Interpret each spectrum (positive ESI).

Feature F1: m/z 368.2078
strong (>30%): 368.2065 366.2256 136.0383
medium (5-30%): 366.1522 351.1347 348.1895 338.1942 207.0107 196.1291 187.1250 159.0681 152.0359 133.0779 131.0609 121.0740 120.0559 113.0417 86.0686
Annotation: Not annotated. It comes off at 3.1 min.

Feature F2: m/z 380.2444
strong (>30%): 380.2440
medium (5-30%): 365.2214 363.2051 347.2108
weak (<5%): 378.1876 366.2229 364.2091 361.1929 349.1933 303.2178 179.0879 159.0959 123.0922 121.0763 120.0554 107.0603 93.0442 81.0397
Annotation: Fragments with one fitting formula: 123.0922 C7H11N2+, 121.0763 C7H9N2+, 120.0554 C6H6N3+, 107.0603 C6H7N2+, 93.0442 C5H5N2+. It comes off at 3.3 min.

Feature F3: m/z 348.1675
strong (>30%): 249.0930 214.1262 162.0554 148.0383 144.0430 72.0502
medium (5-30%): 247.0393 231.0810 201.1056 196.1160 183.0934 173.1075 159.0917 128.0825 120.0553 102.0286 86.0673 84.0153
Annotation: Fragments with one fitting formula: 173.1075 C11H13N2+, 159.0917 C10H11N2+, 120.0553 C6H6N3+. It comes off at 0.6 min.

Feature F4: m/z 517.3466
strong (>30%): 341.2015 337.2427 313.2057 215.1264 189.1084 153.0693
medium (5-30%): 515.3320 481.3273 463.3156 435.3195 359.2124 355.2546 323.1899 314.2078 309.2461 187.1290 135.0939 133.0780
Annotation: Precursor loses 3 H2O to 463.3156. It comes off at 3.9 min.

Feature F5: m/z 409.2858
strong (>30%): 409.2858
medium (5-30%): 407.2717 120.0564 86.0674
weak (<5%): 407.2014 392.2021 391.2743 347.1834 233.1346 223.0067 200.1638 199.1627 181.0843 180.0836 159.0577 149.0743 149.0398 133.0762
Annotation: Precursor loses H2O to 391.2743. Fragments with one fitting formula: 133.0762 C8H9N2+. It comes off at 3.5 min.

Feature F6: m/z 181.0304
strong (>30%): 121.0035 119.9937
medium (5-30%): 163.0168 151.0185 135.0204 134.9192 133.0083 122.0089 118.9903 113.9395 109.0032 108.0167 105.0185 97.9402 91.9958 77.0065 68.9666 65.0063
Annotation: Precursor loses CH2O to 151.0185. It comes off at 0.1 min.

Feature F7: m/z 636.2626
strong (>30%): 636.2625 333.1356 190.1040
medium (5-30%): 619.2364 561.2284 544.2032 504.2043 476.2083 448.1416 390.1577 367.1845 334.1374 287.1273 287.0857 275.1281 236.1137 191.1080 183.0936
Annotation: Precursor loses NH3 to 619.2364, C2H5NO2 to 561.2284. It comes off at 1.1 min.

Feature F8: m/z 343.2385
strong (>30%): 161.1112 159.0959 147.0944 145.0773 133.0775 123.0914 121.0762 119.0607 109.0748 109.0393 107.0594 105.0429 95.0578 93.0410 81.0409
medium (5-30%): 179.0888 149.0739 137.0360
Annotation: Fragments with one fitting formula: 123.0914 C7H11N2+, 121.0762 C7H9N2+, 119.0607 C7H7N2+, 109.0393 C5H5N2O+. It comes off at 3.6 min.

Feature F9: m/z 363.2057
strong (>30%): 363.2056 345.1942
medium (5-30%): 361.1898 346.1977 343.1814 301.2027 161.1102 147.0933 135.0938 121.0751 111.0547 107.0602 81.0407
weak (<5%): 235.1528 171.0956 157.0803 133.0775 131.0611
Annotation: Precursor loses H2O to 345.1942. Fragments with one fitting formula: 111.0547 C5H7N2O+, 107.0602 C6H7N2+. It comes off at 3.7 min.

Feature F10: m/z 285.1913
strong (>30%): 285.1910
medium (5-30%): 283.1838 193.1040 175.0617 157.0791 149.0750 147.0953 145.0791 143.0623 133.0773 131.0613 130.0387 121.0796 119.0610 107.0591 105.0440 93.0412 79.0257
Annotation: Fragments with one fitting formula: 105.0440 C6H5N2+. It comes off at 3.1 min.

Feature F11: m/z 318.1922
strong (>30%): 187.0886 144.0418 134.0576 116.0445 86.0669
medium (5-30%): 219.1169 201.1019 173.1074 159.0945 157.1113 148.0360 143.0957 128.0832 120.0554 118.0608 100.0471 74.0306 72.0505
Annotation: Fragments with one fitting formula: 173.1074 C11H13N2+, 120.0554 C6H6N3+. It comes off at 1.4 min.

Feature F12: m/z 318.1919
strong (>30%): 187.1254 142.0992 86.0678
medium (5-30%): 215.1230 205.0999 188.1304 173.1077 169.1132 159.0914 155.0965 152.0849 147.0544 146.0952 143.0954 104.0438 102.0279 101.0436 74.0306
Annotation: Fragments with one fitting formula: 173.1077 C11H13N2+, 159.0914 C10H11N2+. It comes off at 2.2 min.

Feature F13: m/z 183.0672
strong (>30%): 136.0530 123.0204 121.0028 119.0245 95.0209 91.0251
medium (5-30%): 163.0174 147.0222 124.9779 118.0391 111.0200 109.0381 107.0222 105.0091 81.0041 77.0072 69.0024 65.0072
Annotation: Unknown. It comes off at 0.4 min.

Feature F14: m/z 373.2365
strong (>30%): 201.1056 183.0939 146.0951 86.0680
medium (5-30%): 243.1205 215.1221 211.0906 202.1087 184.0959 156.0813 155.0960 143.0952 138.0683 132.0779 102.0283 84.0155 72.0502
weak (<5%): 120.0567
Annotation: Best ion formula, uncertain: C21H34NaO4+. Another ion of the same compound would help confirm this. Some main peaks are unassigned, so the spectrum may be mixed. It comes off at 2.9 min.

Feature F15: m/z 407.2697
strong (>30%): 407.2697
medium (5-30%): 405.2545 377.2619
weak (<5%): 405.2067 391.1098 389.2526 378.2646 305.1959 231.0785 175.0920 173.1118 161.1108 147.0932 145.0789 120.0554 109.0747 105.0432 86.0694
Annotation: Fragments with one fitting formula: 120.0554 C6H6N3+. It comes off at 3.7 min.

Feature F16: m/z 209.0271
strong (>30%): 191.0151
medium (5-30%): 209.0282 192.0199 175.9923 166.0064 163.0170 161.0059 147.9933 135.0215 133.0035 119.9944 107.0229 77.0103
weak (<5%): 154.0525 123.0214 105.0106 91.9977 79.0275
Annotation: Likely formula C10H8O3S ([M+H]+, ion C10H9O3S+). It comes off at 3.5 min.
Peak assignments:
  209.0282 precursor
  191.0151 C10H7O2S+ (loss of H2O)
  161.0059 C9H5OS+ (loss of CH4O2)

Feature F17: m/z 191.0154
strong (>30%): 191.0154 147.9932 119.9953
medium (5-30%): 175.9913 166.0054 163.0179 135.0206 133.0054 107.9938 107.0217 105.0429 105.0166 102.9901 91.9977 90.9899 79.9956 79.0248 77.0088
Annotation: Best ion formula, uncertain: C10H7O2S+. Another ion of the same compound would help confirm this. Some main peaks are unassigned, so the spectrum may be mixed. It comes off at 3.4 min.

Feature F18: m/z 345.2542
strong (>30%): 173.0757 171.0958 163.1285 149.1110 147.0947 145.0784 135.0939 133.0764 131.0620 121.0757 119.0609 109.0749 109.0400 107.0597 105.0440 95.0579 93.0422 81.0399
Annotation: Best ion formula, uncertain: C21H33N2O2+. Some main peaks are unassigned, so the spectrum may be mixed. It comes off at 3.8 min.

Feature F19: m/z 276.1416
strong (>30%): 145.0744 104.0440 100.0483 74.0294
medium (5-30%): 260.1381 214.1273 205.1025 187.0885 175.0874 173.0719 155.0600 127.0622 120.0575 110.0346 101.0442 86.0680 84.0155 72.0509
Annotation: Fragments with one fitting formula: 110.0346 C4H4N3O+. It comes off at 0.5 min.

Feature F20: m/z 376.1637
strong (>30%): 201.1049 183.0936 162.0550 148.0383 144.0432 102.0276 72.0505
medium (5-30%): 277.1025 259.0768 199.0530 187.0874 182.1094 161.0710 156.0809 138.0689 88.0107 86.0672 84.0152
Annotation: Fragments with one fitting formula: 156.0809 C11H10N+. It comes off at 0.7 min.

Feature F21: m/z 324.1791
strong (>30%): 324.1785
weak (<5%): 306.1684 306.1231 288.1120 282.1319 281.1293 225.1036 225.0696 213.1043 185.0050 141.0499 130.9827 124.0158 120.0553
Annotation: Best ion formula, uncertain: C15H27NNaO5+. It comes off at 1.6 min.

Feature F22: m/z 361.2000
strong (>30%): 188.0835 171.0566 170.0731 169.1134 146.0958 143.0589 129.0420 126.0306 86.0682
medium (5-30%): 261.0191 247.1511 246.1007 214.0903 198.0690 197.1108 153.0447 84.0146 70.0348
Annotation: Fragments with one fitting formula: 146.0958 C10H12N+. It comes off at 2.4 min.

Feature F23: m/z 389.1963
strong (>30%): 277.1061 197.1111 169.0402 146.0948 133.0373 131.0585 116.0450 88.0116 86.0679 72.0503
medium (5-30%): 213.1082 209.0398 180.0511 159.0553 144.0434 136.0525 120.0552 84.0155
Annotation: Fragments with one fitting formula: 120.0552 C6H6N3+. It comes off at 2.5 min.

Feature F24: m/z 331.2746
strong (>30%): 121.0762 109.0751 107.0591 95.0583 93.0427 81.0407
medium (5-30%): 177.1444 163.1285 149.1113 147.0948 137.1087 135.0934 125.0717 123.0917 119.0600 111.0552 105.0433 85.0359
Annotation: Fragments with one fitting formula: 125.0717 C6H9N2O+, 123.0917 C7H11N2+, 121.0762 C7H9N2+, 119.0600 C7H7N2+, 111.0552 C5H7N2O+. It comes off at 3.8 min.

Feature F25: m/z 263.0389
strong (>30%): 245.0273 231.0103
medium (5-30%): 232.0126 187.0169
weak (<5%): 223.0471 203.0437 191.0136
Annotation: Precursor loses H2O to 245.0273. Ranked ion formulas (unconfirmed): C7H12NaO9+ 0.13. It comes off at 3.4 min.

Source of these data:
Source: Rhodofomes cajanderi
MS platform: impact HD
Setting: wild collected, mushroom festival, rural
Material: mushroom fruiting body tissue
Extract: methanol
Data set: Mount Pisgah Mushrooms 2019 Samples
